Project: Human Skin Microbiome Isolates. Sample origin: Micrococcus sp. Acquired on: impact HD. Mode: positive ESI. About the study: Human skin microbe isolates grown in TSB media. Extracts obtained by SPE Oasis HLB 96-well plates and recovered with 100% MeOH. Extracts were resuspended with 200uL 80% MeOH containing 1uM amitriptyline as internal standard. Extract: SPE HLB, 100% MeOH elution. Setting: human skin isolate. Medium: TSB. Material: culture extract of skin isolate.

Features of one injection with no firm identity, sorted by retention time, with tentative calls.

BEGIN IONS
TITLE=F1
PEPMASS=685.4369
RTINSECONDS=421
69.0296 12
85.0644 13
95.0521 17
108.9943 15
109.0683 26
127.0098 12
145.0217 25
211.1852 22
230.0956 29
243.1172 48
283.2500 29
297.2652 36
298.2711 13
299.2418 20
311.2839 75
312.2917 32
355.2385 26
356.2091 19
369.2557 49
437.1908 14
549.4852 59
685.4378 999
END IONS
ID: Tentative composition C37H67O7P2+. This scan alone may not settle the call.

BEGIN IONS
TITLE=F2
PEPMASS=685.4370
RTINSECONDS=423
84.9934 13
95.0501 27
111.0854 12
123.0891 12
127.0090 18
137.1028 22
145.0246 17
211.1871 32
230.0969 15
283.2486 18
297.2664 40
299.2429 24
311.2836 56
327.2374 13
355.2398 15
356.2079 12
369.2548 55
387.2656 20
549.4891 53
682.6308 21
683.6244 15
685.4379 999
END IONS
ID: Tentative composition C37H67O7P2+. This scan alone may not settle the call.

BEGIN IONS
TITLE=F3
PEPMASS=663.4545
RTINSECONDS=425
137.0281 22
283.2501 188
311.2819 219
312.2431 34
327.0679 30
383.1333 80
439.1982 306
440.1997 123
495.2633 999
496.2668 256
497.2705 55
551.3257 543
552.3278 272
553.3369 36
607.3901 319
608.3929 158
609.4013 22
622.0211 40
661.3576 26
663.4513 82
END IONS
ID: Mass differences fit C4H8 to 607.3901. The ion is C42H64O4P+. This scan alone may not settle the call.

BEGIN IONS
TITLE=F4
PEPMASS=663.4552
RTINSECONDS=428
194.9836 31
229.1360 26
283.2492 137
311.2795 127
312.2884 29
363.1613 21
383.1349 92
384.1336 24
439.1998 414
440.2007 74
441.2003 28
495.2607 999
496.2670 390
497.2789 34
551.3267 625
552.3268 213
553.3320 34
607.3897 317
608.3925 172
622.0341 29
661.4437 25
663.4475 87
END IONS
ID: The ion is C42H64O4P+. This scan alone may not settle the call. Some main peaks are unassigned, so the spectrum may be mixed.

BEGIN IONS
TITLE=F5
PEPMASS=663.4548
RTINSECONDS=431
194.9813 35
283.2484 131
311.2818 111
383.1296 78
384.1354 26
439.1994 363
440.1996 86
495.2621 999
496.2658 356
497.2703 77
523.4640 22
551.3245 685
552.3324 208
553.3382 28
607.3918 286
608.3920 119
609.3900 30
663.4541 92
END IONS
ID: Mass differences fit C4H8 to 607.3918. The ion is C42H64O4P+. This scan alone may not settle the call.

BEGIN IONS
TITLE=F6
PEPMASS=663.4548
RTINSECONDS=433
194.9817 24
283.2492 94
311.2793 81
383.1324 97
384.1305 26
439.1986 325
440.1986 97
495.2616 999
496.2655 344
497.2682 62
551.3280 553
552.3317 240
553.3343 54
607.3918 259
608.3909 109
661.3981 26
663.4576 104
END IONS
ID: Mass differences fit C4H8 to 607.3918. The ion is C42H64O4P+. This scan alone may not settle the call.

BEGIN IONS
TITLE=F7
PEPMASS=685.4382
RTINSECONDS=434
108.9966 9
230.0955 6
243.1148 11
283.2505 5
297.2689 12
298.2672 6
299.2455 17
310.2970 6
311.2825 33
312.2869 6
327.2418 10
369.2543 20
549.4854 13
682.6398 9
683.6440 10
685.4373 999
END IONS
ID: Tentative composition C37H67O7P2+. This scan alone may not settle the call.

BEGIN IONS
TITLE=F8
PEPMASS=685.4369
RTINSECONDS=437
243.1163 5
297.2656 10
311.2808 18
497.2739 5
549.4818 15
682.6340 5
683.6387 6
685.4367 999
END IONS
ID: Tentative composition C37H67O7P2+. This scan alone may not settle the call.

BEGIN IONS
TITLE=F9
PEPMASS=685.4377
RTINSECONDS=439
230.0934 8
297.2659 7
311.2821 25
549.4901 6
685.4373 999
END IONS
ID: Tentative composition C37H67O7P2+. This scan alone may not settle the call.

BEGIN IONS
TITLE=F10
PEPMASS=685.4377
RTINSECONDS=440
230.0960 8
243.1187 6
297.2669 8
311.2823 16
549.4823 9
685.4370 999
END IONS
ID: Tentative composition C37H67O7P2+. This scan alone may not settle the call.

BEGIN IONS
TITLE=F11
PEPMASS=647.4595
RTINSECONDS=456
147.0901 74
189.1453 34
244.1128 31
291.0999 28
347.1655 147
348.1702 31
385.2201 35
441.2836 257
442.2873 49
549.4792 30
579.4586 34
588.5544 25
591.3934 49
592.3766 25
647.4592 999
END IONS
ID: The ion is C42H64O3P+. This scan alone may not settle the call.

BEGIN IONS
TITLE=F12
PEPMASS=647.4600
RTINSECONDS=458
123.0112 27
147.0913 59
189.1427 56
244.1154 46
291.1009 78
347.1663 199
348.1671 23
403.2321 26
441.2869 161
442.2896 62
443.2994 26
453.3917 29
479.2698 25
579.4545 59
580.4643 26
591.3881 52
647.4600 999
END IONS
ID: The ion is C42H64O3P+. This scan alone may not settle the call.

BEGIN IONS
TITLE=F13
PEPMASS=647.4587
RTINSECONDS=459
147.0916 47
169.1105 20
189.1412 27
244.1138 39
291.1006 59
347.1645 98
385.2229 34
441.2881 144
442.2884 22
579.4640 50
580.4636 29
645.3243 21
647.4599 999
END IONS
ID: The ion is C42H64O3P+. This scan alone may not settle the call.

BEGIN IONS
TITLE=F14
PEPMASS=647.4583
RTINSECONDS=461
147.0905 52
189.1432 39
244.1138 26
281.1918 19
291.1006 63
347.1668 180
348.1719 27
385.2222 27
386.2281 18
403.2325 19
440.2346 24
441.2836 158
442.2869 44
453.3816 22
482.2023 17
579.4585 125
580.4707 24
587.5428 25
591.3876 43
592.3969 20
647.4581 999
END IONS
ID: Tentative composition C42H64O3P+. This scan alone may not settle the call.

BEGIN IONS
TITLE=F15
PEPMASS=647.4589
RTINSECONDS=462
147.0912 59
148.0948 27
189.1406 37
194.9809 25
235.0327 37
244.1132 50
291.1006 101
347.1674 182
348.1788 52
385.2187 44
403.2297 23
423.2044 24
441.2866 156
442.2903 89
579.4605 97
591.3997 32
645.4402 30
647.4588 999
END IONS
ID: Tentative composition C42H64O3P+. This scan alone may not settle the call.

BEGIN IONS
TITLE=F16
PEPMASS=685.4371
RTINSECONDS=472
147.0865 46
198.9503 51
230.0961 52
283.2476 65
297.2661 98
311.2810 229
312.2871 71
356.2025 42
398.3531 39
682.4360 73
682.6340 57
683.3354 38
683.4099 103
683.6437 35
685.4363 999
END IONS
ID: The ion is C42H63NaO4P+. Another ion of the same compound would help confirm this.

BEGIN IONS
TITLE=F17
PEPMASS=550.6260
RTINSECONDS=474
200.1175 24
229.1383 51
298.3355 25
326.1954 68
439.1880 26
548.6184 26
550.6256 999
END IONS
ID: Likely inorganic or metal-containing ion. This scan alone may not settle the call.

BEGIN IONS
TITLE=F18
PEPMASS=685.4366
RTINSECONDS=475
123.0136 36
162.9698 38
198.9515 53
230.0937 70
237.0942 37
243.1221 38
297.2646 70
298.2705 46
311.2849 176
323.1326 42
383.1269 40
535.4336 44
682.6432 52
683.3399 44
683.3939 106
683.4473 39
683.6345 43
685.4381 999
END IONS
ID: The ion is C42H63NaO4P+. Another ion of the same compound would help confirm this.

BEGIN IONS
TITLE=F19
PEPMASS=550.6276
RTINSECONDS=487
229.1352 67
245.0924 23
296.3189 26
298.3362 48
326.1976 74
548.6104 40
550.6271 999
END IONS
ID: Likely inorganic or metal-containing ion. This scan alone may not settle the call.

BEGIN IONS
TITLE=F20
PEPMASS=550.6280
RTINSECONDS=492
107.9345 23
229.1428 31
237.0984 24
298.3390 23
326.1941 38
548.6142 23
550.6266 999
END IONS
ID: Likely inorganic or metal-containing ion. This scan alone may not settle the call.

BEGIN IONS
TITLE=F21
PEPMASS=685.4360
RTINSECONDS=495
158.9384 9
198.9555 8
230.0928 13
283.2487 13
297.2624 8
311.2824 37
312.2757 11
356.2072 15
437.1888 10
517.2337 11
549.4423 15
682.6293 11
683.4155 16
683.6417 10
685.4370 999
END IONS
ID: The ion is C42H63NaO4P+. Another ion of the same compound would help confirm this.

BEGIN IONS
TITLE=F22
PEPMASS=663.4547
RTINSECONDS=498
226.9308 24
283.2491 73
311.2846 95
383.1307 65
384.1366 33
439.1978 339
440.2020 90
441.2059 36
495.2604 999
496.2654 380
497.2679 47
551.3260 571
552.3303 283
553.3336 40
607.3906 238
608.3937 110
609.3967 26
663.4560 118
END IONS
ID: Mass differences fit C4H8 to 607.3906. The ion is C42H64O4P+. This scan alone may not settle the call. Some main peaks are unassigned, so the spectrum may be mixed.
